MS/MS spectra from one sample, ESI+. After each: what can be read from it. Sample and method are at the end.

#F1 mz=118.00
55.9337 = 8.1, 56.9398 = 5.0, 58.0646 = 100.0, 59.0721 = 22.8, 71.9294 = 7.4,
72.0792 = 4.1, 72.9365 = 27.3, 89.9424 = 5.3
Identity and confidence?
Reads as inorganic or metal-containing ion. Estimated probability 0.80. Elutes at 162 s.

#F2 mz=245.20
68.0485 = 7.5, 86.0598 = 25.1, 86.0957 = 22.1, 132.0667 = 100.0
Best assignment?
Reads as inorganic or metal-containing ion. A better scan would help confirm this. Estimated probability 0.78. Elutes at 163 s.

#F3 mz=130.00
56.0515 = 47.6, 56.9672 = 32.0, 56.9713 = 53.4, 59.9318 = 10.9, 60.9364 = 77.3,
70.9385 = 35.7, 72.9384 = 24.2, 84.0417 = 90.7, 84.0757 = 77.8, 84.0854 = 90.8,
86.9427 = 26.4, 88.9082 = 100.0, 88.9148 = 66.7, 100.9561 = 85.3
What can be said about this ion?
Reads as inorganic or metal-containing ion. A better scan would help confirm this. Estimated probability 0.78. Elutes at 162 s.

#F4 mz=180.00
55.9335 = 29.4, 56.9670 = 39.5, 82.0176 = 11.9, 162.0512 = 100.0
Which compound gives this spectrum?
Reads as inorganic or metal-containing ion. A better scan would help confirm this. Estimated probability 0.78. Elutes at 163 s.

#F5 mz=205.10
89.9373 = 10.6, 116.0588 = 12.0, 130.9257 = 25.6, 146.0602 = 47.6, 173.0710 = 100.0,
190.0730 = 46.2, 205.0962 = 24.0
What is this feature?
Reads as inorganic or metal-containing ion. A better scan would help confirm this. Estimated probability 0.78. Elutes at 162 s.

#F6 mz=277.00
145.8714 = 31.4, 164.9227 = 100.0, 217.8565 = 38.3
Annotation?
Reads as inorganic or metal-containing ion. A better scan would help confirm this. Estimated probability 0.78. Elutes at 162 s.

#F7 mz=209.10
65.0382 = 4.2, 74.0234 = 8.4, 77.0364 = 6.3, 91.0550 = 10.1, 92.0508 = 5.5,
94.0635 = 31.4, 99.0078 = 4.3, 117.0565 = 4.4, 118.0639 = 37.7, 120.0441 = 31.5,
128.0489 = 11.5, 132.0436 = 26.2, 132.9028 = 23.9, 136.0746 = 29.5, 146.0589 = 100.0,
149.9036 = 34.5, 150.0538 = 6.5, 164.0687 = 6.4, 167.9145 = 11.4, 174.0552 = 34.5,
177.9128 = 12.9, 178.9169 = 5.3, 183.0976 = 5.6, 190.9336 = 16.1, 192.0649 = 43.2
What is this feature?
Reads as inorganic or metal-containing ion. A better scan would help confirm this. Estimated probability 0.78. Elutes at 163 s.

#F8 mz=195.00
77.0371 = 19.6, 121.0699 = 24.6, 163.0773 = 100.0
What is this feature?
Reads as inorganic or metal-containing ion. A better scan would help confirm this. Estimated probability 0.78. Elutes at 163 s.

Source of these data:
Source: Mus musculus
Instrument: ABI Sciex 5600 TripleTOF
Preparation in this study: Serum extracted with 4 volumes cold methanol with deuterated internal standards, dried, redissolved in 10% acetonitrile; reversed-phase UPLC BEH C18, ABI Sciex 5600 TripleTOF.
Material: serum
Genotype: Ahr heterozygous (Ahr+/-)
Treatment: none (chow diet)
This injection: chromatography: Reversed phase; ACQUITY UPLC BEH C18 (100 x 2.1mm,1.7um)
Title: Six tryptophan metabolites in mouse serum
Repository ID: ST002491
